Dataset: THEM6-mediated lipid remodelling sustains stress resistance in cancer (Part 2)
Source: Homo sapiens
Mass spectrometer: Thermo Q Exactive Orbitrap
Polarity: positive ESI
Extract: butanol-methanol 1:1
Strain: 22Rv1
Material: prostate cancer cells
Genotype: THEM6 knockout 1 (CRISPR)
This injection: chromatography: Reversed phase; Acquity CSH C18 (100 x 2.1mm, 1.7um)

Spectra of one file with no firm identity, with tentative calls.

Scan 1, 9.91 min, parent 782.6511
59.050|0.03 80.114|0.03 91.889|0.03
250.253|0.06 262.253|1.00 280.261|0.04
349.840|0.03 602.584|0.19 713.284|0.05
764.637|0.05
Tentatively the lipid HexCer 40:2;O2 (C46H87NO8, [M+H]+). Estimated probability 0.69.
Assigned peaks: 250.253 C17H32N+ | 262.253 C18H32N+ | 764.637 C46H86NO7+

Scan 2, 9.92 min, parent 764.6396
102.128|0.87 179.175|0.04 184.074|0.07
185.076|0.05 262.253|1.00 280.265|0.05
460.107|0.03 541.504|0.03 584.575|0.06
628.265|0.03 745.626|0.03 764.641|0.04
Likely the lipid HexCer 40:2;O2 (C46H87NO8, [M+H-H2O]+). Estimated probability 0.71.
Assigned peaks: 102.128 C6H16N+ | 262.253 C18H32N+ | 280.265 C18H34NO+ | 584.575 C40H74NO+ | 764.641 precursor

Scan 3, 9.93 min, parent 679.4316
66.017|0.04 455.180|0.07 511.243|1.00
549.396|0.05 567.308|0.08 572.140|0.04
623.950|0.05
Tentative formulas, best first: C40H59N2O7+, score 0.15. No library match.

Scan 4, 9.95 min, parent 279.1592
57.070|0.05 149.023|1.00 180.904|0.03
Likely formula C16H22O4 ([M+H]+, ion C16H23O4+). Estimated probability 0.77.
Assigned peaks: 57.070 C4H9+ | 149.023 C8H5O3+
Structure candidates for C16H22O4 [M+H]+, most likely first: Dibutyl phthalate, CCCCOC(=O)c1ccccc1C(=O)OCCCC 47% | Octyl hydrogen phthalate, CCCCCCCCOC(=O)c1ccccc1C(=O)O 9% | Diisobutyl phthalate, CC(C)COC(=O)c1ccccc1C(=O)OCC(C)C 7% | Butyl isobutyl phthalate, CCCCOC(=O)c1ccccc1C(=O)OCC(C)C 5% | other 32%

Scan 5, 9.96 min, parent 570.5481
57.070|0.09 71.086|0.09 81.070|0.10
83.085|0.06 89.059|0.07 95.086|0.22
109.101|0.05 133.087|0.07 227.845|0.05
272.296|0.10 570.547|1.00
Fragments with one fitting formula: 109.101 C8H13+, 95.086 C7H11+, 89.059 C4H9O2+, 83.085 C6H11+, 81.070 C6H9+, 71.086 C5H11+, 57.070 C4H9+. Possible markers: 89.059 (polyethylene glycol unit). Formula: undetermined. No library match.

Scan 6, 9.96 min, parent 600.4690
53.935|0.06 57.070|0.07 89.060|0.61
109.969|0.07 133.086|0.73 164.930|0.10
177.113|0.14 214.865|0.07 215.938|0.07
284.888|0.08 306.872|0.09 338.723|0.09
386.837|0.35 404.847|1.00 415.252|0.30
Likely Polidocanol, CCCCCCCCCCCCOCCOCCOCCOCCOCCOCCOCCOCCOCCO or a close isomer (C30H62O10, [M+NH4]+). Estimated probability 0.87.
Assigned peaks: 57.070 C4H9+ | 89.060 C4H9O2+ | 133.086 C6H13O3+ | 177.113 C8H17O4+ | 415.252 C18H39O10+
Structure candidates for C30H62O10 [M+NH4]+, most likely first: Polidocanol, CCCCCCCCCCCCOCCOCCOCCOCCOCCOCCOCCOCCOCCO 87% | other 13%

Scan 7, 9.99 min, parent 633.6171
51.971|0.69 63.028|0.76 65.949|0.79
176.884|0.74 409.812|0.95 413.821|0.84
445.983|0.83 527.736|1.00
Likely inorganic or metal-containing ion. Estimated probability 0.65.

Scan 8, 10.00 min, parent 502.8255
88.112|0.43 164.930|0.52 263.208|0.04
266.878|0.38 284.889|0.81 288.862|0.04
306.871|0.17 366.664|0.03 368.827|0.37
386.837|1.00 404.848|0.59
Likely inorganic or metal-containing ion. Estimated probability 0.80.

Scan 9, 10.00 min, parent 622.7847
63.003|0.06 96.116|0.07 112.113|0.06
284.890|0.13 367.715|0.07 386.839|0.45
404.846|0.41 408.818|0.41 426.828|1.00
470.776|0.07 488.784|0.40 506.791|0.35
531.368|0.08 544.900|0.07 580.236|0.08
Likely inorganic or metal-containing ion. Estimated probability 0.80.

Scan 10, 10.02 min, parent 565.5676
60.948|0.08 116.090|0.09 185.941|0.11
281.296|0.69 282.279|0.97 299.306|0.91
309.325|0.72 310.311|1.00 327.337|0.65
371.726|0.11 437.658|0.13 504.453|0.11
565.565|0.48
Likely N-[2-(hexadecanoylamino)ethyl]octadecanamide, CCCCCCCCCCCCCCCCCC(=O)NCCNC(=O)CCCCCCCCCCCCCCC or a close isomer (C36H72N2O2, [M+H]+). Estimated probability 0.72.
Assigned peaks: 281.296 C18H37N2+ | 282.279 C18H36NO+ | 299.306 C18H39N2O+ | 309.325 C20H41N2+ | 310.311 C20H40NO+ | 327.337 C20H43N2O+ | 565.565 precursor
Structure candidates for C36H72N2O2 [M+H]+, most likely first: N-[2-(hexadecanoylamino)ethyl]octadecanamide, CCCCCCCCCCCCCCCCCC(=O)NCCNC(=O)CCCCCCCCCCCCCCC 72% | other 28%

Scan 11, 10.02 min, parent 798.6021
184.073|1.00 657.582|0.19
Best ion formula, uncertain: C43H86NNaO8P+. This ion alone may not settle the call. Estimated probability 0.86.

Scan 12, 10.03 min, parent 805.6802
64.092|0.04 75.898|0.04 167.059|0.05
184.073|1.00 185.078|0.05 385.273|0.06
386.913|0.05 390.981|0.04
Best ion formula, uncertain: C45H94N2O7P+. Estimated probability 0.76.
Assigned peaks: 184.073 C5H15NO4P+

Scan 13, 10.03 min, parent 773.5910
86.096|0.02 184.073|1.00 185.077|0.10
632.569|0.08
Ion formula C43H83NO8P+; adduct and structure open. Likely class: Glycerophospholipids. What was isolated is the M+1 isotope of that ion. Estimated probability 0.97.

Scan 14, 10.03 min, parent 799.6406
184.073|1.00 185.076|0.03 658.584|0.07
[M+H]+ of PC O-38:3, C46H88NO7P. What was isolated is the M+1 isotope of that ion. Estimated probability 0.93.

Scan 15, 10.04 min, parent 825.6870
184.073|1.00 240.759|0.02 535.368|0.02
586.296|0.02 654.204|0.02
Best ion formula, uncertain: C48H94N2O6P+. Estimated probability 0.59.
Assigned peaks: 184.073 C5H15NO4P+

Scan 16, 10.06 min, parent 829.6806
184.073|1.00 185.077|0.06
Best ion formula, uncertain: C47H94N2O7P+. Estimated probability 0.64.
Assigned peaks: 184.073 C5H15NO4P+
